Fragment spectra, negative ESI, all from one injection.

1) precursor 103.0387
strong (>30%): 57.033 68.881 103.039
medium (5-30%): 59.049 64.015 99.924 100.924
Losses from the precursor: CH2O2 to 57.033. Formula: undetermined. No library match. The spectrum may be mixed. Elutes at 1162 s. Energy setting: 21.5.

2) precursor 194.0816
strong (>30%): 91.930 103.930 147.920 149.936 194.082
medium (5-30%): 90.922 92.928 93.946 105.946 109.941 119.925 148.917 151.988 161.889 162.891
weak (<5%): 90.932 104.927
Likely inorganic or metal-containing ion. Confidence 0.80. The spectrum may be mixed. Elutes at 1162 s. Energy setting: 21.5.

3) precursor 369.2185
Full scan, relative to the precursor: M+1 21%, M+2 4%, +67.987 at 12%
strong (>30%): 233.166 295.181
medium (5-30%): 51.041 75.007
Ion formula probably C22H29N2O3-. This scan alone may not settle the call. Confidence 0.85. Elutes at 1163 s. Energy setting: 21.5.

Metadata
Source: Solanum lycopersicum
MS platform: Thermo Q Exactive Plus Orbitrap
Study design: Lipidome of tomato roots under hypoxia (48 h waterlogging) compared with control plants, analysed by reversed-phase LC-MS/MS. Nine biological replicates per condition, each injected as technical replicates in two polarity runs.
Method: C30 reversed phase, negative mode
Treatment: control (no waterlogging)
Strain: Moneymaker
Extract: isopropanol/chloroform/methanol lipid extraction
Material: roots
Project: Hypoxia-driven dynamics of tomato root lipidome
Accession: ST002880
